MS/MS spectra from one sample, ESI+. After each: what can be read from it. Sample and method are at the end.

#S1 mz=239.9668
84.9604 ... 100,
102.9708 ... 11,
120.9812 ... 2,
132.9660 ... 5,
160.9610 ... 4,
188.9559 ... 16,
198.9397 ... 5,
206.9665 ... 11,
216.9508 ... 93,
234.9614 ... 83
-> Reads as inorganic or metal-containing ion. (p = 0.80). Retention 0.3 min.

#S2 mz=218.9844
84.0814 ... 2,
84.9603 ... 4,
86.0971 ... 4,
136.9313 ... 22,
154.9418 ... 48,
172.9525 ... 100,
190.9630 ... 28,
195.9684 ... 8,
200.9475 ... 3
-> Reads as inorganic or metal-containing ion. (p = 0.80). Retention 0.3 min.

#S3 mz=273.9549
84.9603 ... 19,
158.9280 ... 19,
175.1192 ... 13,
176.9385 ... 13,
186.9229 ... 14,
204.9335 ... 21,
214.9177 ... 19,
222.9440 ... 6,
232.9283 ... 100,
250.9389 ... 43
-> Reads as inorganic or metal-containing ion. (p = 0.80). Retention 0.4 min.

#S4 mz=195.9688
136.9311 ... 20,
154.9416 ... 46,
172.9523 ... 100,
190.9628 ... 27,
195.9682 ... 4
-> Reads as inorganic or metal-containing ion. (p = 0.80). Retention 0.4 min.

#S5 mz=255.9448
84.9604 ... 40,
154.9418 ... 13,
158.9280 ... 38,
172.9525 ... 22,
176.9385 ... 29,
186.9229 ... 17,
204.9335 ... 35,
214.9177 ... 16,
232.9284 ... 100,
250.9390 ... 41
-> Reads as inorganic or metal-containing ion. (p = 0.80). Retention 0.4 min.

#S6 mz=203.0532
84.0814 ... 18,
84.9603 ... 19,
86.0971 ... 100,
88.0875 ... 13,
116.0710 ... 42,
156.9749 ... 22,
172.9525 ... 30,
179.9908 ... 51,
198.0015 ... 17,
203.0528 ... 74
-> No confident match or formula. Retention 0.4 min.

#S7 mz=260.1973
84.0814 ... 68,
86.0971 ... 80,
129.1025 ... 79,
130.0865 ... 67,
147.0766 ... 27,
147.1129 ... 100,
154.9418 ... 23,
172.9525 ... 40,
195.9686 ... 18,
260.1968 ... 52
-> Likely formula C12H25N3O3 ([M+H]+, ion C12H26N3O3+). Likely class: Carboxylic acids and derivatives. (p = 0.96). Retention 0.4 min.
Chance of each structure for C12H25N3O3 [M+H]+: isoleucyl-lysine, CCC(C)C(N)C(=O)NC(CCCCN)C(=O)O, p=20%; leucyllysine, CC(C)CC(N)C(=O)NC(CCCCN)C(=O)O, p=12%; none of these, p=68%
Fragment ions: 84.0814 C5H10N+; 86.0971 C5H12N+; 129.1025 C6H13N2O+; 130.0865 C6H12NO2+; 147.0766 C5H11N2O3+; 147.1129 C6H15N2O2+; 260.1968 C12H26N3O3+ precursor

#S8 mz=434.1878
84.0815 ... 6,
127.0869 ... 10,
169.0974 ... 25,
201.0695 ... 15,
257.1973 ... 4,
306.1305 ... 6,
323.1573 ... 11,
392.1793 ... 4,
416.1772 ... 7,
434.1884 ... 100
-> Likely formula C17H31N5O4S2 ([M+H]+, ion C17H32N5O4S2+). Likely class: Carboxylic acids and derivatives. (p = 0.85). Retention 0.4 min.
Fragment ions: 84.0815 C5H10N+; 127.0869 C6H11N2O+; 169.0974 C8H13N2O2+; 257.1973 C12H25N4O2+; 306.1305 C12H24N3O2S2+; 323.1573 C12H27N4O2S2+; 392.1793 C15H30N5O3S2+; 434.1884 C17H32N5O4S2+ precursor

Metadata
Source: Mus musculus
Mass spectrometer: Q Exactive
Run details: health: healthy; method: C18 reverse phase, positive ESI, Q Exactive; material: feces; extract: methanol-water (4:1)
Study: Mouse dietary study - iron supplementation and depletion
